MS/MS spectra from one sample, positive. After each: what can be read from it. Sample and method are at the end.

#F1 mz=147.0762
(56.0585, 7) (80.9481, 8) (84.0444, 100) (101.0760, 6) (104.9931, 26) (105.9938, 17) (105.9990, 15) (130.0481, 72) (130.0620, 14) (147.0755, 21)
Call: Best ion formula, uncertain: C5H11N2O3+. This scan alone may not settle the call. It comes off at 0.4 min.

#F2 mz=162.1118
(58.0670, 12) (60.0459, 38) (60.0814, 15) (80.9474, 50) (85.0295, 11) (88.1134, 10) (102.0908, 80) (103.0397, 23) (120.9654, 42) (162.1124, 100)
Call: The ion is C7H16NO3+. It comes off at 0.4 min.

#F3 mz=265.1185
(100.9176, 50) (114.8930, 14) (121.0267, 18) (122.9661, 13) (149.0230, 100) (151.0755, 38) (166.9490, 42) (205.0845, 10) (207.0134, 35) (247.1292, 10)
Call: The ion is C13H17N2O4+. This scan alone may not settle the call. It comes off at 0.4 min.

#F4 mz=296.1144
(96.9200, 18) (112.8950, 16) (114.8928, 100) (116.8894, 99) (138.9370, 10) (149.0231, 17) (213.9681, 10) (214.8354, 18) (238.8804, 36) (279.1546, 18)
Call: Best ion formula, uncertain: C14H18NO6+. This scan alone may not settle the call. Some main peaks are unassigned, so the spectrum may be mixed. It comes off at 0.4 min.

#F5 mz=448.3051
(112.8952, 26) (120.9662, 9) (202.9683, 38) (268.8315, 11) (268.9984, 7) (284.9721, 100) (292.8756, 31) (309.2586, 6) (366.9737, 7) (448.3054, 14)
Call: Best ion formula, uncertain: C26H42NO5+. This scan alone may not settle the call. Some main peaks are unassigned, so the spectrum may be mixed. It comes off at 0.4 min.

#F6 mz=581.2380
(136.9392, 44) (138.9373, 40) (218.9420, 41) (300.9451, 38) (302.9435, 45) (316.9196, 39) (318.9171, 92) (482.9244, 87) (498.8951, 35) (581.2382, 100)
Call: Best ion formula, uncertain: C33H33N4O6+. This scan alone may not settle the call. Some main peaks are unassigned, so the spectrum may be mixed. It comes off at 0.4 min.

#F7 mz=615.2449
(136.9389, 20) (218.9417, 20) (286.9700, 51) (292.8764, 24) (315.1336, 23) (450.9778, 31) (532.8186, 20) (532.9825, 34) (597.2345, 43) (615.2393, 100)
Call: Best ion formula, uncertain: C33H35N4O8+. This scan alone may not settle the call. Some main peaks are unassigned, so the spectrum may be mixed. It comes off at 0.4 min.

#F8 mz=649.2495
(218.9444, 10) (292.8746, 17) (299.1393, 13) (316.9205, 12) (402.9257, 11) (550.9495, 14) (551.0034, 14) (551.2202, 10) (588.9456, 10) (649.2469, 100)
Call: Best ion formula, uncertain: C33H37N4O10+. This scan alone may not settle the call. It comes off at 0.4 min.

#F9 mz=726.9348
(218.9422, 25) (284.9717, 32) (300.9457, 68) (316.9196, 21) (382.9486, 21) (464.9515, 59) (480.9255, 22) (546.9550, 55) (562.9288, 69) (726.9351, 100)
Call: Reads as salt cluster ion (C14H24O18PNa6K2+). (p = 0.91). It comes off at 0.4 min.

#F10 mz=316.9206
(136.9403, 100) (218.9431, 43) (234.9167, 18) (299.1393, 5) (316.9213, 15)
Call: Reads as salt cluster ion (C4H9O8PNaK2+). (p = 0.97). It comes off at 0.5 min.

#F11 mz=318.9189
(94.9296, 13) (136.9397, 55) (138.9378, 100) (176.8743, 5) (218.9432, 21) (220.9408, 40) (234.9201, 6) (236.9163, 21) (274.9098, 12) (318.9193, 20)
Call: Likely inorganic or metal-containing ion. (p = 0.80). It comes off at 0.5 min.

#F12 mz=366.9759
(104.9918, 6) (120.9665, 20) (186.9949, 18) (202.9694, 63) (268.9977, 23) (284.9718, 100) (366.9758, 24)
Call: Likely inorganic or metal-containing ion. (p = 0.80). It comes off at 0.5 min.

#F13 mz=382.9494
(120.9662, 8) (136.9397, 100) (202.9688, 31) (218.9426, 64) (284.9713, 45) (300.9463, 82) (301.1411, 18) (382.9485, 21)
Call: Likely inorganic or metal-containing ion. (p = 0.80). It comes off at 0.5 min.

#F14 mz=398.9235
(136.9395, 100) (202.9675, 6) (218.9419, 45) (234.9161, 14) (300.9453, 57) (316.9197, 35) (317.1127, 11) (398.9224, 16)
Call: Likely inorganic or metal-containing ion. (p = 0.80). It comes off at 0.5 min.

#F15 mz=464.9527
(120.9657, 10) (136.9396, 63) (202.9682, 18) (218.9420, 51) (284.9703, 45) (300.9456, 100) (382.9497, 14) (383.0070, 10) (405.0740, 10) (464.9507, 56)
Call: Likely inorganic or metal-containing ion. (p = 0.80). It comes off at 0.5 min.

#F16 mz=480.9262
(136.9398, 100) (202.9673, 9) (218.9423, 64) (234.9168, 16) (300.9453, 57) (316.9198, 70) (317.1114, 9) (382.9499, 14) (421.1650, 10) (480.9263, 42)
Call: Likely inorganic or metal-containing ion. (p = 0.80). It comes off at 0.5 min.

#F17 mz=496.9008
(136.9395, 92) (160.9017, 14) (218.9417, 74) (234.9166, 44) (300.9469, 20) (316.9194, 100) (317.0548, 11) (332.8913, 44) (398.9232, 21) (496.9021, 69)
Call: Likely inorganic or metal-containing ion. (p = 0.80). It comes off at 0.5 min.

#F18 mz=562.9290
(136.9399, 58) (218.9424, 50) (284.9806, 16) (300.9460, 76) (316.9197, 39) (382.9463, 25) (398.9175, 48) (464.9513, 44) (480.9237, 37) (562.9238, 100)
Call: Likely inorganic or metal-containing ion. (p = 0.80). It comes off at 0.5 min.

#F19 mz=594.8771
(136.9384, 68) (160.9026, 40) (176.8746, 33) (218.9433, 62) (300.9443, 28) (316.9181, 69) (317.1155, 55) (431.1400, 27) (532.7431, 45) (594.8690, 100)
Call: Likely inorganic or metal-containing ion. This scan alone may not settle the call. (p = 0.78). It comes off at 0.5 min.

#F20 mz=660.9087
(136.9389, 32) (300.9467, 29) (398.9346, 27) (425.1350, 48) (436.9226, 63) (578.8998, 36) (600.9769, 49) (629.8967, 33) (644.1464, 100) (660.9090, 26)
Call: Likely inorganic or metal-containing ion. This scan alone may not settle the call. (p = 0.77). It comes off at 0.5 min.

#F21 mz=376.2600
(57.0731, 4) (209.1287, 8)[C11H17N2O2+] (218.1290, 4)[C12H16N3O+] (219.1128, 2)[C12H15N2O2+] (275.1757, 7)[C16H23N2O2+] (292.2025, 11)[C16H26N3O2+] (293.1862, 11)[C16H25N2O3+] (302.1869, 19)[C17H24N3O2+] (358.2483, 3)[C21H32N3O2+] (376.2593, 100)[precursor]
Call: Tentatively CC(C)(C)C(=O)Nc1cc(NC(=O)C(C)(C)C)cc(NC(=O)C(C)(C)C)c1 (C21H33N3O3, [M+H]+). (p = 0.70). It comes off at 0.5 min.
Structure candidates for C21H33N3O3 [M+H]+, most likely first: CC(C)(C)C(=O)Nc1cc(NC(=O)C(C)(C)C)cc(NC(=O)C(C)(C)C)c1, p=0.70; something else, p=0.30

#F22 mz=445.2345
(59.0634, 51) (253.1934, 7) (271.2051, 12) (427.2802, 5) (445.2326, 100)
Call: The ion is C24H33N2O6+. This ion alone may not settle the call. It comes off at 0.6 min.

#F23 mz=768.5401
(376.2590, 100)[C21H34N3O3+] (393.2860, 63)[C21H37N4O3+] (751.5093, 9)[C42H67N6O6+] (768.5361, 13)[precursor]
Call: Tentatively CC(C)(C)C(=O)Nc1cc(NC(=O)C(C)(C)C)cc(NC(=O)C(C)(C)C)c1 (C21H33N3O3, [2M+NH4]+). This ion alone may not settle the call. (p = 0.64). It comes off at 0.6 min.

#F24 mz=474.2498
(59.0626, 33) (88.0762, 69)[C4H10NO+] (88.1129, 100)[C5H14N+] (119.0845, 11)[C9H11+] (279.2315, 8) (387.1795, 15)[C23H23N4O2+] (414.2064, 44) (415.2106, 14) (432.2162, 12)[C25H28N4O3+•] (439.3324, 17)
Call: Likely formula C27H31N5O3 ([M+H]+, ion C27H32N5O3+). (p = 0.72). It comes off at 0.6 min.

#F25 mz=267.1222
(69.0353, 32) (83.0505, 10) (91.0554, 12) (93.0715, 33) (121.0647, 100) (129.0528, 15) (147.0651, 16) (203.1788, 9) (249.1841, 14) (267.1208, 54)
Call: Neutral losses: C6H10O4 to 121.0647. No formula scored well. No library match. It comes off at 0.6 min.

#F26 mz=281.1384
(69.0351, 17) (107.0856, 27)[C8H11+] (119.0844, 10)[C9H11+] (129.0547, 10)[C6H9O3+] (135.0796, 100)[C9H11O+] (147.0644, 15)[C6H11O4+] (149.0216, 13) (150.0267, 20) (151.0285, 29) (281.1387, 49)[precursor]
Call: The ion is C15H21O5+. This scan alone may not settle the call. (p = 0.97). It comes off at 0.6 min.

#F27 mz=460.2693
(119.0856, 58)[C9H11+] (135.0801, 18)[C9H11O+] (281.1373, 9)[C15H21O5+] (415.2116, 73)[C24H31O6+] (460.2695, 100)[precursor]
Call: Best ion formula, uncertain: C26H38NO6+. (p = 0.59). It comes off at 0.6 min.

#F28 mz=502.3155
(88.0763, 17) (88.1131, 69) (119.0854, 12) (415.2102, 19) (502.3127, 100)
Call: Ranked ion formulas (unconfirmed): C29H44NO6+ (score 0.50, explains 82%). Under C29H44NO6+: peaks explained: 415.2102 C24H31O6+, 119.0854 C9H11+. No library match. It comes off at 0.6 min.

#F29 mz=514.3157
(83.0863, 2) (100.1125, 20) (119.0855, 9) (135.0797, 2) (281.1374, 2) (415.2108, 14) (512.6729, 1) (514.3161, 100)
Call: Fragments with one fitting formula: 119.0855 C9H11+, 100.1125 C6H14N+, 83.0863 C6H11+. Ranked ion formulas (unconfirmed): C30H44NO6+ (score 0.46, explains 94%). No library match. It comes off at 0.7 min.

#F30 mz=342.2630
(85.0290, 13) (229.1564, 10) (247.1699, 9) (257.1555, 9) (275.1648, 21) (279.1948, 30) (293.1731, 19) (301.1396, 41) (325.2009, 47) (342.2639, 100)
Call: Fragments with one fitting formula: 85.0290 C4H5O2+. No formula scored well. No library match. It comes off at 0.7 min.

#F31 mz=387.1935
(175.0155, 60) (227.0465, 5)[C12H7N2O3+] (231.0776, 10)[C12H11N2O3+] (275.0679, 19)[C13H11N2O5+] (331.1307, 100)[C17H19N2O5+] (387.1932, 63)[precursor]
Call: Best ion formula, uncertain: C21H27N2O5+. (p = 0.75). It comes off at 0.7 min.

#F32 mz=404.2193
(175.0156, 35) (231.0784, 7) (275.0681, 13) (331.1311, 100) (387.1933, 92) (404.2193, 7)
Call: Likely metal adduct ion. (p = 0.57). It comes off at 0.7 min.

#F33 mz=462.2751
(74.0978, 5) (76.0771, 8) (119.0850, 23)[C9H11+] (120.0899, 16) (283.1434, 9)[C17H19N2O2+] (341.0206, 7) (406.1206, 6) (416.2129, 9) (417.2161, 33)[C26H29N2O3+] (462.2753, 100)[precursor]
Call: Best ion formula, uncertain: C28H36N3O3+. (p = 0.52). It comes off at 0.7 min.

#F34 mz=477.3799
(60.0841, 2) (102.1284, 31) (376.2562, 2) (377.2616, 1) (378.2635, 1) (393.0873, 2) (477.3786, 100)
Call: Fragments with one fitting formula: 102.1284 C6H16N+. Ranked ion formulas (unconfirmed): C27H49N4O3+ (score 0.10, explains 65%). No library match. It comes off at 0.7 min.

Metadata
Organism: Homo sapiens
Study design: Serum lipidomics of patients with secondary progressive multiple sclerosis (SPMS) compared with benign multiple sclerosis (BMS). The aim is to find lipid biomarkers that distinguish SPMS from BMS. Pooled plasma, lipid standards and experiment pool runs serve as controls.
Preparation in this study: Serum lipid extraction.
Clinical group: benign multiple sclerosis
Method: LC-QTOF positive mode
Material: serum
Dataset: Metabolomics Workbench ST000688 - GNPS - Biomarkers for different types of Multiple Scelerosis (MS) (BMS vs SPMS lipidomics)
